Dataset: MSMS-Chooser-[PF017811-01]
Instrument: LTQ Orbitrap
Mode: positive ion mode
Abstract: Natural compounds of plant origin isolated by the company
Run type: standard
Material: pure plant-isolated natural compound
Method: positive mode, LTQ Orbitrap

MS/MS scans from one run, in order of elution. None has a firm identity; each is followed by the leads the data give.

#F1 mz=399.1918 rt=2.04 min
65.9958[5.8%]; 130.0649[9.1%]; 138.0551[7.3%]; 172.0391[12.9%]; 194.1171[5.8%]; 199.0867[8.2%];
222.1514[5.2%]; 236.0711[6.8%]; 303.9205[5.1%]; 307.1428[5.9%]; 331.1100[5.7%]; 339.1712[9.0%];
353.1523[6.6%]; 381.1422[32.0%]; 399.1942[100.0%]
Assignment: Mass differences fit C2H4O2 to 339.1712. By mass alone: 138.0551 C7H8NO2+, 130.0649 C9H8N+. Formula: undetermined. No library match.

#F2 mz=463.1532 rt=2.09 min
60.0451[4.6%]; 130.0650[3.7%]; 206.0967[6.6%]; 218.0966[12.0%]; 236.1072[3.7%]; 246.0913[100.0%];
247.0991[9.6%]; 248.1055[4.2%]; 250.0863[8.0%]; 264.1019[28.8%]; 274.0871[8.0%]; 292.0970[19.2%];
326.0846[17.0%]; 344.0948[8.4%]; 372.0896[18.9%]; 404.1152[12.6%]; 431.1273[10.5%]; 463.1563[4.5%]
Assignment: Mass differences fit CH4O to 431.1273, C3H9NO2 to 372.0896. Tentative formulas, best first: C22H27N2O7S+ (97% of fragment height). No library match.

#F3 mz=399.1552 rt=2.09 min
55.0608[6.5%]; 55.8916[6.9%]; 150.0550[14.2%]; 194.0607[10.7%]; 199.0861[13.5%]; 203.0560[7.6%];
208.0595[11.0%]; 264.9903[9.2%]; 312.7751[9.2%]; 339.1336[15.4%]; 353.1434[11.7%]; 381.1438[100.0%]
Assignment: Tentative composition C21H23N2O6+.
Peaks: 150.0550: C8H8NO2+; 194.0607: C13H8NO+; 199.0861: C12H11N2O+; 208.0595: C10H10NO4+; 339.1336: C19H19N2O4+; 381.1438: C21H21N2O5+

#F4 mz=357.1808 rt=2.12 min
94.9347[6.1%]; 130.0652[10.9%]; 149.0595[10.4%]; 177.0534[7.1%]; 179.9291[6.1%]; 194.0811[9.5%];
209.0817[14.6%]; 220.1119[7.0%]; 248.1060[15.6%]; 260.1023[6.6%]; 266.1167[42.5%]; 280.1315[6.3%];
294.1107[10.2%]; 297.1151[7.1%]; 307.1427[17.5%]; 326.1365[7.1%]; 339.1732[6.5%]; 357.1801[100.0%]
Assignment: Tentative composition C20H25N2O4+.
Peaks: 130.0652: C9H8N+; 149.0595: C9H9O2+; 194.0811: C10H12NO3+; 209.0817: C11H13O4+; 220.1119: C16H14N+; 248.1060: C17H14NO+; 266.1167: C17H16NO2+; 307.1427: C19H19N2O2+; 357.1801: C20H25N2O4+ precursor

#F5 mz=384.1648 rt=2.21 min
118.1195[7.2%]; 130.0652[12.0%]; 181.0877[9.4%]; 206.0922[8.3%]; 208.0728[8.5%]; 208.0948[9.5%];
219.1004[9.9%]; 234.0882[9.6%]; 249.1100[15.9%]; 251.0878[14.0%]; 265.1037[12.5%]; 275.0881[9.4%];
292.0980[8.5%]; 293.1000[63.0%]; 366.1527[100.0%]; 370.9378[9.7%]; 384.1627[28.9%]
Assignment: Tentative composition C21H23N2O5+. What was isolated is the M+1 isotope of that ion.

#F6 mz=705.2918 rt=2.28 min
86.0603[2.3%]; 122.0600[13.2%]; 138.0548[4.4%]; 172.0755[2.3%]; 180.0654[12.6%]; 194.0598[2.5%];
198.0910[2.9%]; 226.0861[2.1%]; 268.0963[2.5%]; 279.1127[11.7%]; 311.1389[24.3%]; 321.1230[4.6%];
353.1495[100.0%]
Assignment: C40H41N4O8+; most likely C20H20N2O4 as [2M+H]+. No structure assigned. This ion alone may not settle the call.
Peaks: 122.0600: C7H8NO+; 138.0548: C7H8NO2+; 180.0654: C9H10NO3+; 279.1127: C17H15N2O2+; 311.1389: C18H19N2O3+; 321.1230: C19H17N2O3+; 353.1495: C20H21N2O4+

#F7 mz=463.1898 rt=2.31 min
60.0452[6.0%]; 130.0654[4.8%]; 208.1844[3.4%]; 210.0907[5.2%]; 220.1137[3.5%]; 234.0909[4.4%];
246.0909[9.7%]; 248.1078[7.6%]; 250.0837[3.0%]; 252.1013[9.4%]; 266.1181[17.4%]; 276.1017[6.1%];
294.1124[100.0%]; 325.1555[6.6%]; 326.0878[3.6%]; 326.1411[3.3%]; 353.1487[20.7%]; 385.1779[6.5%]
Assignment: Tentative formulas, best first: C23H31N2O6S+ (86% of fragment height). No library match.

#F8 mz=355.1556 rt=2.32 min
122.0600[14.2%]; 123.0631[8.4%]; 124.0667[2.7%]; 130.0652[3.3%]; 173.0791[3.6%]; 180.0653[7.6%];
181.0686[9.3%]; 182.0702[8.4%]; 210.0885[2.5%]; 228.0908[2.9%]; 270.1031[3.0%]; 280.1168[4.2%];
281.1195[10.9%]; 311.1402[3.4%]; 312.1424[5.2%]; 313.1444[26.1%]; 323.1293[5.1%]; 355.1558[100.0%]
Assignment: Tentative composition C20H21N2O4+. What was isolated is the M+2 isotope of that ion.
